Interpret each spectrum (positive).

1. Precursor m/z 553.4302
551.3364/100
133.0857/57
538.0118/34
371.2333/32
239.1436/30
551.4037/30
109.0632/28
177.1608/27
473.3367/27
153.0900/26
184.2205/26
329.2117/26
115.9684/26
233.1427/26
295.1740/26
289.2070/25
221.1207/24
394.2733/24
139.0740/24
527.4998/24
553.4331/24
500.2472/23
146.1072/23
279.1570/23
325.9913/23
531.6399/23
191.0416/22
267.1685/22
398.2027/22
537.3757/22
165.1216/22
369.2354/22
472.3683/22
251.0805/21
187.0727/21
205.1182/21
By mass alone: 133.0857 C6H13O3+. Commonly read as 133.0857 (polyethylene glycol unit), though other structures fit. Observed at 7.1 min.

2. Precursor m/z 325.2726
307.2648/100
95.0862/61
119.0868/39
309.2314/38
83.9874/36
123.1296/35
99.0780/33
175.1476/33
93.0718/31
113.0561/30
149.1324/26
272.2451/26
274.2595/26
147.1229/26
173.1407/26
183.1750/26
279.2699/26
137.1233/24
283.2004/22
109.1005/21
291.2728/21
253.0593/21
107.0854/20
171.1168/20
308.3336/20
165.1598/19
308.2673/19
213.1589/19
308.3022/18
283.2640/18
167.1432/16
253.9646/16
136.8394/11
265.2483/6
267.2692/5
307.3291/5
Ion formula probably C20H37O3+. A better scan would help confirm this. Much of the strong signal is not assigned to this ion. Observed at 7.2 min.

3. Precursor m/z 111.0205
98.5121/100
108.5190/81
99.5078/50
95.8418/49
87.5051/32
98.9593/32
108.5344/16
Ion formula probably C2H8O3P+. A better scan would help confirm this. Much of the strong signal is not assigned to this ion. Observed at 7.2 min.

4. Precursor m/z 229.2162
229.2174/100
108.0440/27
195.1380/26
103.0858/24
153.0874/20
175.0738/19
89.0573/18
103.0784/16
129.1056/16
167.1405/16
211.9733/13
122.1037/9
Ion formula probably C14H29O2+. A better scan would help confirm this. Much of the strong signal is not assigned to this ion. Observed at 7.2 min.

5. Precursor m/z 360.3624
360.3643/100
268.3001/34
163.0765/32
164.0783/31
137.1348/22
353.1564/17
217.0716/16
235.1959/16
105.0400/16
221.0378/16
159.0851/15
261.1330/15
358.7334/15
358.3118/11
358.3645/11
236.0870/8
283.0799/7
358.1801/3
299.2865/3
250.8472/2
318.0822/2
Ion formula probably C25H46N+. Much of the strong signal is not assigned to this ion. Observed at 7.3 min.

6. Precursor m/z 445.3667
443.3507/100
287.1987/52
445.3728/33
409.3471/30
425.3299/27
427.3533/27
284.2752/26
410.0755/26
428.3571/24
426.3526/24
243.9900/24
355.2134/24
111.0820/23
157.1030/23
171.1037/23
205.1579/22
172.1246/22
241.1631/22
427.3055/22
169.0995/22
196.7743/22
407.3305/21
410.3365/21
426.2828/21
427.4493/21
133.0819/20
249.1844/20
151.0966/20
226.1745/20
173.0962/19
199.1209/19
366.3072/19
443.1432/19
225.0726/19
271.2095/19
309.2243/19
Ion formula probably C29H49O3+. A better scan would help confirm this. Much of the strong signal is not assigned to this ion. Observed at 7.4 min.

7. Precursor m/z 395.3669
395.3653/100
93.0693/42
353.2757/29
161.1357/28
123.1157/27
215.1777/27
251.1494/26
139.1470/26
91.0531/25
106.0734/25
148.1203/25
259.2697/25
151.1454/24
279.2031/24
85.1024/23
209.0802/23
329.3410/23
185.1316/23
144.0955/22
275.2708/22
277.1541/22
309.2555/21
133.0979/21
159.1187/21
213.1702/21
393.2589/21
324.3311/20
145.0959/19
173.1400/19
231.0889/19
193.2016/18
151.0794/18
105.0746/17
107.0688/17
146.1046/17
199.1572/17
Ion formula probably C29H47+. A better scan would help confirm this. Much of the strong signal is not assigned to this ion. Observed at 7.4 min.

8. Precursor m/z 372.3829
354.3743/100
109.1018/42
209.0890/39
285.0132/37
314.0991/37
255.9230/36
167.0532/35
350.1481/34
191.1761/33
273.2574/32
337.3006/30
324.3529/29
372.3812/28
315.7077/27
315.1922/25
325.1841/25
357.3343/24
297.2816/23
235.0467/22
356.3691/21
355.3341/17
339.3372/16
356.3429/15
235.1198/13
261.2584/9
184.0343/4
Ion formula probably C23H50NO2+. A better scan would help confirm this. Much of the strong signal is not assigned to this ion. Observed at 7.4 min.

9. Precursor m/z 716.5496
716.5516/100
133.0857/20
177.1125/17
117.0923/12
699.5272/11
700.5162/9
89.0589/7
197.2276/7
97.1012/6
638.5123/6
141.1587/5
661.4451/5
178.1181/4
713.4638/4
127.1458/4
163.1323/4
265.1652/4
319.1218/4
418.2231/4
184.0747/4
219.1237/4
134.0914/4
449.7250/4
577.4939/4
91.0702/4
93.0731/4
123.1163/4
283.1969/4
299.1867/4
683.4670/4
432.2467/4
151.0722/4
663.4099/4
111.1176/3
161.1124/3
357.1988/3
Ion formula probably C36H78NO12+. A better scan would help confirm this. Observed at 7.5 min.

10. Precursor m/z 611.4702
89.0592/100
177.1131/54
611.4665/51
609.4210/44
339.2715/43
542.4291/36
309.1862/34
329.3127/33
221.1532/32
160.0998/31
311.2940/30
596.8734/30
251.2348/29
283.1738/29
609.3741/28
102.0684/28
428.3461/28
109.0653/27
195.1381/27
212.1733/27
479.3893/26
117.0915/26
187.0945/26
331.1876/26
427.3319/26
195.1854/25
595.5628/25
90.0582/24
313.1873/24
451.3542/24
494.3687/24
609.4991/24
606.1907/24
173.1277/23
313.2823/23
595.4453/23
By mass alone: 117.0915 C6H13O2+, 109.0653 C7H9O+, 89.0592 C4H9O2+. Commonly read as 89.0592 (polyethylene glycol unit), though other structures fit. Observed at 7.6 min.

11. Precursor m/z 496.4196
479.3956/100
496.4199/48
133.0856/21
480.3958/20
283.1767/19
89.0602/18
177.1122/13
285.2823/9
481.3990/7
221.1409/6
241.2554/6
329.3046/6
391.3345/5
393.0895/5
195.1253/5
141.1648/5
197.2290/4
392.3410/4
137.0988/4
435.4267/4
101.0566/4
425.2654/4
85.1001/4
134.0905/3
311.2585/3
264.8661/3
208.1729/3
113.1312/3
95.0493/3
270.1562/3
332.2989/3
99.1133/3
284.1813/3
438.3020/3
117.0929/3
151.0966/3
By mass alone: 133.0856 C6H13O3+, 89.0602 C4H9O2+. Commonly read as 133.0856 (polyethylene glycol unit), 89.0602 (polyethylene glycol unit), though other structures fit. Observed at 7.6 min.

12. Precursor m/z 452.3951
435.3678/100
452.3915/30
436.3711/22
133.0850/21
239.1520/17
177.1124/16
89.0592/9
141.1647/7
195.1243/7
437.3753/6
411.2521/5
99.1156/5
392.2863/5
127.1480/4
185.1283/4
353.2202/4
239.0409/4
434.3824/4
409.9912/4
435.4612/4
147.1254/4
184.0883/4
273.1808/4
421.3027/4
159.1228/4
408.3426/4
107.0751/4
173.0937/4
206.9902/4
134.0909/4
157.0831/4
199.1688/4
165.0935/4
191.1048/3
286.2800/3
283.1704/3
Ion formula probably C24H54NO6+. A better scan would help confirm this. Observed at 7.6 min.
Peak formulas, by exact mass: 452.3915 C24H54NO6+ (precursor); 435.3678 C24H51O6+ (loss of NH3); 434.3824 C24H52NO5+ (loss of H2O); 141.1647 C10H21+; 127.1480 C9H19+
Chance of each structure for C24H50O6 [M+NH4]+: 0.24 CCCCCCCCCCCCCCOCCOCCOCCOCCOCCO; 0.76 none of these

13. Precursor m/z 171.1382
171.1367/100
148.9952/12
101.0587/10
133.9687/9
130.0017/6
Ion formula probably C10H19O2+. Observed at 7.7 min.

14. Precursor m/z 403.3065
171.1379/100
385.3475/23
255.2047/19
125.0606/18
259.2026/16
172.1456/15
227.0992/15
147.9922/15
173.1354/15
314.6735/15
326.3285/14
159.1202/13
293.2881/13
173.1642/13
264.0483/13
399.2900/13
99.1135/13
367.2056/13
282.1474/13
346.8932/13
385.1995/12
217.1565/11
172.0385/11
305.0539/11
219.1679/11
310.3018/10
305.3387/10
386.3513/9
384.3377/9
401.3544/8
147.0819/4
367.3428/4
[M+H]+ of C22H42O6; a weak lead is Triethylene glycol bis(2-ethylhexanoate), CCCCC(CC)C(=O)OCCOCCOCCOC(=O)C(CC)CCCC or something close to it. Much of the strong signal is not assigned to this ion. Observed at 7.7 min.

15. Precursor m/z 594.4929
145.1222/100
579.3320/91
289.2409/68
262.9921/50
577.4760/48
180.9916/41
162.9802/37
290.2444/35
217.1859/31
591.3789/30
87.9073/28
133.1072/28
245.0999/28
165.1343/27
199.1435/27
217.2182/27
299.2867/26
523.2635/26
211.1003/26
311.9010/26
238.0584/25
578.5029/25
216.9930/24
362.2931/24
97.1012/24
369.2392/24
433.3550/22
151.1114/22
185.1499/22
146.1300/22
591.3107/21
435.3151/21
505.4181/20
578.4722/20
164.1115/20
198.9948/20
By mass alone: 145.1222 C8H17O2+, 97.1012 C7H13+. Observed at 7.7 min.

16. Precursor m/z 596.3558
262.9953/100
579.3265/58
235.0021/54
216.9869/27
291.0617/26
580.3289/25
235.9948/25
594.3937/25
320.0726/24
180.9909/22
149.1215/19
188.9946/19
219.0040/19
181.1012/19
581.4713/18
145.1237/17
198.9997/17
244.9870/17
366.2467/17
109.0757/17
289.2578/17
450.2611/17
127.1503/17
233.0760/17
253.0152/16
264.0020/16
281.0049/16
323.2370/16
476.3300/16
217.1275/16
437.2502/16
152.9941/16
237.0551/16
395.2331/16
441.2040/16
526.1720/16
By mass alone: 109.0757 C6H9N2+. Observed at 7.7 min.

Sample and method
Source: Homo sapiens
Instrument: maXis
Material: skin swab
Method: C18 reverse phase, ESI positive, maXis
Clinical group: healthy
Extract: ethanol-water (1:1)
Data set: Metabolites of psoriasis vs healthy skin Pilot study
